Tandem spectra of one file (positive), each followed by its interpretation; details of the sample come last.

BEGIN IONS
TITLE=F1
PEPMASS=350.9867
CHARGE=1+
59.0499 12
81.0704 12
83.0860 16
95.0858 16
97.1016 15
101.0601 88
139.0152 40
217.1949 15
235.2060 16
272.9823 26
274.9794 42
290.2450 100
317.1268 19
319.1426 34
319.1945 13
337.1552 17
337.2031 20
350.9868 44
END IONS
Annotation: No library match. No formula scored well. Low-mass fragments fit 101.0601 C5H9O2+, 97.1016 C7H13+, 95.0858 C7H11+, 83.0860 C6H11+, 81.0704 C6H9+, 59.0499 C3H7O+. tR 30.9 min.

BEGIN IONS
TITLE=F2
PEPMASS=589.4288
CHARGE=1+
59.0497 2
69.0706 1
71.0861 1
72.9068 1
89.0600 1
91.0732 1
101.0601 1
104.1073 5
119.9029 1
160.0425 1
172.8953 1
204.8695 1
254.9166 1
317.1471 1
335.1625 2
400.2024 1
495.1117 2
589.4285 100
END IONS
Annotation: Tentative composition C30H62NaO9+. Another ion of the same compound would help confirm this. tR 30.9 min.

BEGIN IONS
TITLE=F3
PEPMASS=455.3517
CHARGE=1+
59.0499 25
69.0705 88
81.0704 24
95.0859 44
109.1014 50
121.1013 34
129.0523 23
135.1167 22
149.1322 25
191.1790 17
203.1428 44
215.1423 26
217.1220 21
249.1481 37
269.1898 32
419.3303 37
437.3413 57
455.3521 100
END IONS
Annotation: Ion C30H47O3+, likely [M+H]+ of C30H46O3; structure open. Confidence 0.84. tR 30.9 min.
Fragment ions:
  m/z 59.0499 C3H7O+
  m/z 69.0705 C5H9+
  m/z 81.0704 C6H9+
  m/z 95.0859 C7H11+
  m/z 109.1014 C8H13+
  m/z 121.1013 C9H13+
  m/z 135.1167 C10H15+
  m/z 149.1322 C11H17+
  m/z 191.1790 C14H23+
  m/z 203.1428 C14H19O+
  m/z 217.1220 C14H17O2+
  m/z 269.1898 C19H25O+ loss of C11H22O2
  m/z 437.3413 C30H45O2+ loss of H2O
  m/z 455.3521 precursor

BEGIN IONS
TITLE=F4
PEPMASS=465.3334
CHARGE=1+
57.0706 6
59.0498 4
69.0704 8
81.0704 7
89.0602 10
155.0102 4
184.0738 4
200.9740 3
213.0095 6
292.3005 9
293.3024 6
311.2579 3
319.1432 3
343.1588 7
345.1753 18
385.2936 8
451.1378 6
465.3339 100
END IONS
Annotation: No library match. No formula scored well. Low-mass fragments fit 89.0602 C4H9O2+, 81.0704 C6H9+, 69.0704 C5H9+, 59.0498 C3H7O+, 57.0706 C4H9+. tR 30.9 min.

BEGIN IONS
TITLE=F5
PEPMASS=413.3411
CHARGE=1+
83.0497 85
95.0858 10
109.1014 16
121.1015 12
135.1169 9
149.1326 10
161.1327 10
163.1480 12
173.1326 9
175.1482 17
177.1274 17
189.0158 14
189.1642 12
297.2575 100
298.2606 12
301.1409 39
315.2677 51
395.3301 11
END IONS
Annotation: Ion C28H45O2+, likely [M+H]+ of C28H44O2; structure open. Likely class: Steroids and steroid derivatives. Confidence 0.84. tR 31.0 min.
Fragment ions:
  m/z 83.0497 C5H7O+
  m/z 95.0858 C7H11+
  m/z 109.1014 C8H13+
  m/z 121.1015 C9H13+
  m/z 135.1169 C10H15+
  m/z 149.1326 C11H17+
  m/z 161.1327 C12H17+
  m/z 163.1480 C12H19+
  m/z 173.1326 C13H17+
  m/z 175.1482 C13H19+
  m/z 177.1274 C12H17O+
  m/z 189.1642 C14H21+
  m/z 297.2575 C22H33+ loss of C6H12O2

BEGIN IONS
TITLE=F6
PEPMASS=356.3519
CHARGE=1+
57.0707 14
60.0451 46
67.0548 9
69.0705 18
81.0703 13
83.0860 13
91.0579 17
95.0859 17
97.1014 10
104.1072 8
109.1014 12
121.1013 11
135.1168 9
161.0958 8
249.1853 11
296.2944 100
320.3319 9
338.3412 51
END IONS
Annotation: Ion C22H46NO2+, likely [M+H]+ of C22H45NO2; structure open. tR 31.0 min.

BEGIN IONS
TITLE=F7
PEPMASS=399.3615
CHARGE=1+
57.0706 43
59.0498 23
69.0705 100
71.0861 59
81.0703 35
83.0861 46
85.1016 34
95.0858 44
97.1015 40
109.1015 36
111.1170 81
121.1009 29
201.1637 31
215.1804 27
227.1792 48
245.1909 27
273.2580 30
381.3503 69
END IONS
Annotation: Ion C28H47O+, likely [M+H]+ of C28H46O; structure open. Likely class: Steroids and steroid derivatives. Confidence 0.75. tR 31.1 min.
Fragment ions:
  m/z 57.0706 C4H9+
  m/z 59.0498 C3H7O+
  m/z 69.0705 C5H9+
  m/z 71.0861 C5H11+
  m/z 81.0703 C6H9+
  m/z 83.0861 C6H11+
  m/z 85.1016 C6H13+
  m/z 95.0858 C7H11+
  m/z 97.1015 C7H13+
  m/z 109.1015 C8H13+
  m/z 111.1170 C8H15+
  m/z 121.1009 C9H13+
  m/z 201.1637 C15H21+ loss of C13H26O
  m/z 215.1804 C16H23+ loss of C12H24O
  m/z 227.1792 C17H23+ loss of C11H24O
  m/z 245.1909 C17H25O+ loss of C11H22
  m/z 273.2580 C20H33+ loss of C8H14O
Chance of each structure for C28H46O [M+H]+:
  CC(C)CC=CC(C)C1CCC2C3=CCC4C(C)C(O)CCC4(C)C3CCC21C 9%
  27-Nor-4alpha-methyl-5alpha-ergosta-8(14),22-dien-3beta-ol, CCC(C)C=CC(C)C1CCC2=C3CCC4C(C)C(O)CCC4(C)C3CCC21C 5%
  episterol, C=C(CCC(C)C1CCC2C3=CCC4CC(O)CCC4(C)C3CCC21C)C(C)C 3%
  not listed 83%

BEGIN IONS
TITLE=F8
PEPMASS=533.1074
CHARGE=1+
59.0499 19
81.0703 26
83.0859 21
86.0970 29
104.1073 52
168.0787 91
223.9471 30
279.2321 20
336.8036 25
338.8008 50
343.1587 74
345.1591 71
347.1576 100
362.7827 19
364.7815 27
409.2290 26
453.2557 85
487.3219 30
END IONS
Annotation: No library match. No formula scored well. Low-mass fragments fit 104.1073 C5H14NO+, 86.0970 C5H12N+, 83.0859 C6H11+, 81.0703 C6H9+, 59.0499 C3H7O+. tR 31.1 min.

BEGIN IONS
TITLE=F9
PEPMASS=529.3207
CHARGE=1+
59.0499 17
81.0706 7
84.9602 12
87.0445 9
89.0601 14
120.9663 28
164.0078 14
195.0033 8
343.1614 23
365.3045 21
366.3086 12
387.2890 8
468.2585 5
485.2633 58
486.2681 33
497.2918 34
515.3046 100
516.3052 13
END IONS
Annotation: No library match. No formula scored well. Low-mass fragments fit 89.0601 C4H9O2+, 87.0445 C4H7O2+, 81.0706 C6H9+, 59.0499 C3H7O+. tR 31.3 min.

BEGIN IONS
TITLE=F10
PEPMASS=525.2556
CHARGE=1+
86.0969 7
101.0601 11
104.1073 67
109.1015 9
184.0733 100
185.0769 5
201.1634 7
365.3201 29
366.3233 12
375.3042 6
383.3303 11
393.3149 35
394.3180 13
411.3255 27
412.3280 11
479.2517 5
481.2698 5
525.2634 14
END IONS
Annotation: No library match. No formula scored well. Low-mass fragments fit 109.1015 C8H13+, 104.1073 C5H14NO+, 101.0601 C5H9O2+, 86.0969 C5H12N+. tR 31.3 min.

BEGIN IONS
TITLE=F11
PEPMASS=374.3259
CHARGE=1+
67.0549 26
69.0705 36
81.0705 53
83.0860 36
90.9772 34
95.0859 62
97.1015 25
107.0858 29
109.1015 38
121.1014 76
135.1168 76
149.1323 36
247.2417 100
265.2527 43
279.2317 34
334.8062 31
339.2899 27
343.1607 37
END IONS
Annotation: Composition C21H44NO4+; not identified further. Likely class: Glycerolipids. Confidence 1.00. tR 31.3 min.
Fragment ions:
  m/z 67.0549 C5H7+
  m/z 69.0705 C5H9+
  m/z 81.0705 C6H9+
  m/z 83.0860 C6H11+
  m/z 95.0859 C7H11+
  m/z 97.1015 C7H13+
  m/z 107.0858 C8H11+
  m/z 109.1015 C8H13+
  m/z 121.1014 C9H13+
  m/z 135.1168 C10H15+
  m/z 149.1323 C11H17+
  m/z 265.2527 C18H33O+ loss of C3H11NO3
  m/z 279.2317 C18H31O2+ loss of C3H13NO2
  m/z 339.2899 C21H39O3+ loss of H2O + NH3

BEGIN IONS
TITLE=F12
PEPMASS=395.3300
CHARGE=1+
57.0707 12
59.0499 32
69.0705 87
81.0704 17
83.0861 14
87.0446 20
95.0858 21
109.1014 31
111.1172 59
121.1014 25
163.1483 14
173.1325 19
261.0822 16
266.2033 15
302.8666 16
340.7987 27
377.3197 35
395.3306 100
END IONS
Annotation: Tentative composition C28H43O+. Confidence 0.81. tR 31.4 min.
Fragment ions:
  m/z 57.0707 C4H9+
  m/z 59.0499 C3H7O+
  m/z 69.0705 C5H9+
  m/z 81.0704 C6H9+
  m/z 83.0861 C6H11+
  m/z 95.0858 C7H11+
  m/z 109.1014 C8H13+
  m/z 111.1172 C8H15+
  m/z 121.1014 C9H13+
  m/z 163.1483 C12H19+
  m/z 173.1325 C13H17+
  m/z 266.2033 C20H26+•
  m/z 395.3306 precursor

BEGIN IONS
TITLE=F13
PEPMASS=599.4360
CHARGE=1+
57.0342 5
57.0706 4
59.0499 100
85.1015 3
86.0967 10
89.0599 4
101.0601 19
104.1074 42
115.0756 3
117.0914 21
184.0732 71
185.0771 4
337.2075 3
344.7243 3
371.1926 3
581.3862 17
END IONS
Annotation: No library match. No formula scored well. Low-mass fragments fit 117.0914 C6H13O2+, 104.1074 C5H14NO+, 101.0601 C5H9O2+, 86.0967 C5H12N+, 59.0499 C3H7O+, 57.0342 C3H5O+. tR 31.5 min.

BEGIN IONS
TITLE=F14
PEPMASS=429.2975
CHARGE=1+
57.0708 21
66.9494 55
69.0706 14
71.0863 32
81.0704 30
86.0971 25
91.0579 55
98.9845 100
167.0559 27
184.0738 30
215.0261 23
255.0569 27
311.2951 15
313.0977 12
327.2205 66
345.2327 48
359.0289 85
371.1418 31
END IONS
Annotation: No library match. No formula scored well. Low-mass fragments fit 86.0971 C5H12N+, 81.0704 C6H9+, 71.0863 C5H11+, 69.0706 C5H9+. tR 32.0 min.

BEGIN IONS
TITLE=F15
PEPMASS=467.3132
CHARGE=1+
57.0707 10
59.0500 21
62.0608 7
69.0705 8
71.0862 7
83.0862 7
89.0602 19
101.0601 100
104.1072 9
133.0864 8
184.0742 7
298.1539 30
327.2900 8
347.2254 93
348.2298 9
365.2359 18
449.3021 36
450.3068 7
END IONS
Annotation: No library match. No formula scored well. Low-mass fragments fit 133.0864 C6H13O3+, 104.1072 C5H14NO+, 101.0601 C5H9O2+, 89.0602 C4H9O2+, 83.0862 C6H11+, 71.0862 C5H11+, 69.0705 C5H9+, 62.0608 C2H8NO+. tR 32.2 min.

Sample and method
Sample origin: Bathymodiolus azoricus
MS platform: Q Exactive
Preparation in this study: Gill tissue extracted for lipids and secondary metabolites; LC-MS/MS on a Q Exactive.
Material: gill tissue
Title: Bathymodiolus comp
Tags: metabolomics
